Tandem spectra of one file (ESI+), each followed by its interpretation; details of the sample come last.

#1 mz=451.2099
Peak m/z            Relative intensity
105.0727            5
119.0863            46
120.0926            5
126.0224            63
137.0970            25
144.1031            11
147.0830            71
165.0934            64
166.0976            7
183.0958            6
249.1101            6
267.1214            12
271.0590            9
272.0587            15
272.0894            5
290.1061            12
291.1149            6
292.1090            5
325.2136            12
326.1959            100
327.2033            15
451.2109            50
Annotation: Best ion formula, uncertain: C19H35N2O8S+. tR 165 s.
Peaks: 105.0727 C5H13S+ | 119.0863 C9H11+ | 126.0224 C2H8NO3S+ | 137.0970 C9H13O+ | 144.1031 C7H14NO2+ | 183.0958 C9H15N2S+ | 249.1101 C9H17N2O6+ | 267.1214 C9H19N2O7+ | 271.0590 C7H15N2O7S+ | 290.1061 C12H20NO5S+ | 325.2136 C17H29N2O4+ | 326.1959 C17H28NO5+ | 327.2033 C14H31O8+ | 451.2109 C19H35N2O8S+ precursor
Ranked candidates for C19H34N2O8S [M+H]+: C[N+](C)(C)CC(CC(=O)[O-])OC(=O)CCCCCCC=CC(=O)NCCS(=O)(=O)O (in silico) (17%) | none of these (83%)

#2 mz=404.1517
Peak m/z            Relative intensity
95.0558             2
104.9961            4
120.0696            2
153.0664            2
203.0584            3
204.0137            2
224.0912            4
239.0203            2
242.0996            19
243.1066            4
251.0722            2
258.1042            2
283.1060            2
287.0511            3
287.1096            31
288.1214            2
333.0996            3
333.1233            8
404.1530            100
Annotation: Ion C15H27NNaO10+, likely [M+Na]+ of C15H27NO10; structure open. tR 45 s.
Peaks: 104.9961 C4H2NaO2+ | 224.0912 C9H15NNaO4+ | 242.0996 C9H17NNaO5+ | 243.1066 C8H19O8+ | 287.1096 C11H20NaO7+ | 404.1530 C15H27NNaO10+ precursor
Ranked candidates for C15H27NO10 [M+Na]+: CC(C)(COC1OC(CO)C(O)C(O)C1O)C(O)C(=O)NCCC(=O)O (18%) | none of these (82%)

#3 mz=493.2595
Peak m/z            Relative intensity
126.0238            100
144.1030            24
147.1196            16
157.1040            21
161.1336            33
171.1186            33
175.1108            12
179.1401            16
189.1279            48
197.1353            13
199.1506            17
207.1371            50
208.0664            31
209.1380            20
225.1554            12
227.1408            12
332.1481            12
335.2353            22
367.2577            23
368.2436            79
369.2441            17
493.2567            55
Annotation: Small ions: 171.1186 C13H15+, 161.1336 C12H17+. tR 214 s.

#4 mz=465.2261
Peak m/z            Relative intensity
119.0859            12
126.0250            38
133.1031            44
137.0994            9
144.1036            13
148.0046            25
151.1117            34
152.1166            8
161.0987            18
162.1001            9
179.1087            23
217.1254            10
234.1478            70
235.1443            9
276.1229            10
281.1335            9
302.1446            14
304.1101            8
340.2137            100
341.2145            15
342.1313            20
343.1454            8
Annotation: Small ions: 144.1036 C7H14NO2+, 119.0859 C9H11+. tR 178 s.

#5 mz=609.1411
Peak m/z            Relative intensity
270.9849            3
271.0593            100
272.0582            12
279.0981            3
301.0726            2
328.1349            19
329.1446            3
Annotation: Best ion formula, uncertain: C25H30NaO16+. tR 159 s.

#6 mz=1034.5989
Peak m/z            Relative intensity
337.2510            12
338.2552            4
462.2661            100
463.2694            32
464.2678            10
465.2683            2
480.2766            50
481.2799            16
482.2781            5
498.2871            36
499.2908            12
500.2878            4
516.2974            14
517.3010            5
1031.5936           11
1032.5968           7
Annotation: Best ion formula, uncertain: C46H92N5O16S2+. Another ion of the same compound would help confirm this. tR 225 s.

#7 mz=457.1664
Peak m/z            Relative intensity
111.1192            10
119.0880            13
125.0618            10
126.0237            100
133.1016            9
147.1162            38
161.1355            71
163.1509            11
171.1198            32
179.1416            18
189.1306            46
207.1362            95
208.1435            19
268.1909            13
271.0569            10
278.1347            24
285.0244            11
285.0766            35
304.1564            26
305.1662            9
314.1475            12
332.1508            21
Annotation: Small ions: 133.1016 C10H13+. tR 182 s.

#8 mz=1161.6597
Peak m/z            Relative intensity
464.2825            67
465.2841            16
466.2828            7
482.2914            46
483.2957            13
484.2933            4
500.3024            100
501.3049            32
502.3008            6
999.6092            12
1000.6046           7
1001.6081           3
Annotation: Best ion formula, uncertain: C60H102N2NaO14S2+. Another ion of the same compound would help confirm this. tR 267 s.

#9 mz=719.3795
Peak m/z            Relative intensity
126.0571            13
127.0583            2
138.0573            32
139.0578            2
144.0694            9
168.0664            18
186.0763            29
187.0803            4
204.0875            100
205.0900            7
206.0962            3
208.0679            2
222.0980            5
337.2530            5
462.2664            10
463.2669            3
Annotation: Best ion formula, uncertain: C34H59N2O12S+. tR 214 s.
Peaks: 168.0664 C8H10NO3+ | 186.0763 C8H12NO4+ | 204.0875 C8H14NO5+ | 222.0980 C8H16NO6+

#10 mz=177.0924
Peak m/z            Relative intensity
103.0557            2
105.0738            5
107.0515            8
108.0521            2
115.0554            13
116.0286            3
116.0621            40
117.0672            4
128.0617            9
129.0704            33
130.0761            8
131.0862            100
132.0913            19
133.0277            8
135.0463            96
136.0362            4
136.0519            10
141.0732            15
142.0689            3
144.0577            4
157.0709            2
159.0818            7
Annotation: Ion C11H13O2+, likely [M+H]+ of C11H12O2; structure open. tR 281 s.
Peaks: 115.0554 C9H7+ (C2H6O2 lost) | 129.0704 C10H9+ (CH4O2 lost) | 131.0862 C10H11+ (CH2O2 lost) | 133.0277 C8H5O2+ (C3H8 lost) | 159.0818 C11H11O+ (H2O lost)

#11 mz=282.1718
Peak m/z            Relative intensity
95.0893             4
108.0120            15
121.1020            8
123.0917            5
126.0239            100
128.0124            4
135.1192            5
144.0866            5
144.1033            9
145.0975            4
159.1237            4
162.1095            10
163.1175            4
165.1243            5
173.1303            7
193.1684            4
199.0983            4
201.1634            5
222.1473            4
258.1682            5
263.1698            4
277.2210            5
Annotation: Small ions: 144.1033 C7H14NO2+, 121.1020 C9H13+. tR 276 s.

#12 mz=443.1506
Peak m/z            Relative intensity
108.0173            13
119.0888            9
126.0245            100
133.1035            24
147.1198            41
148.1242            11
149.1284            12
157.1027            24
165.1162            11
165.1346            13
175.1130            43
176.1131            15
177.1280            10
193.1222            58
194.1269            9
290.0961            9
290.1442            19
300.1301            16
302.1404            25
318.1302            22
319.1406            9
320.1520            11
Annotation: Small ions: 157.1027 C12H13+, 149.1284 C6H17N2O2+. tR 167 s.

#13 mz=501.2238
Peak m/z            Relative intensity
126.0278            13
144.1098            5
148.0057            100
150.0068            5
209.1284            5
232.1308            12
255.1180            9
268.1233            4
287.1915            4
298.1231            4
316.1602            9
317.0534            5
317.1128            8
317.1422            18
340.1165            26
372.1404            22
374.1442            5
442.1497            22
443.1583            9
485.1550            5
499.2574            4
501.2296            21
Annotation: Best ion formula, uncertain: C26H38NaO6S+. Another ion of the same compound would help confirm this. Some main peaks are unassigned, so the spectrum may be mixed. tR 200 s.

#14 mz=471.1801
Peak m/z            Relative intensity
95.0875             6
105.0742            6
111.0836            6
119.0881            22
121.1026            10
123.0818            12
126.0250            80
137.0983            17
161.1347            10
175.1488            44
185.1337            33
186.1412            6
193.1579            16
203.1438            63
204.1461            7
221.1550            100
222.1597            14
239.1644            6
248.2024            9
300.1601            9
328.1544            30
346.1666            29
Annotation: Small ions: 123.0818 C8H11O+, 121.1026 C9H13+. tR 200 s.

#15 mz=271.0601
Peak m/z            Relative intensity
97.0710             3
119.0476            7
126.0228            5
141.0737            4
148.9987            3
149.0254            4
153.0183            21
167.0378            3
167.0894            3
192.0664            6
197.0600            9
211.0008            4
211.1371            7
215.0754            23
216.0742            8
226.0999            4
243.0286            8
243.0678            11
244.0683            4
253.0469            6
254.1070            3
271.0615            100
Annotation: Composition C15H11O5+; not identified further. tR 201 s.

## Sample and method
Source given for the study: animalia
Acquired on: maXis
Preparation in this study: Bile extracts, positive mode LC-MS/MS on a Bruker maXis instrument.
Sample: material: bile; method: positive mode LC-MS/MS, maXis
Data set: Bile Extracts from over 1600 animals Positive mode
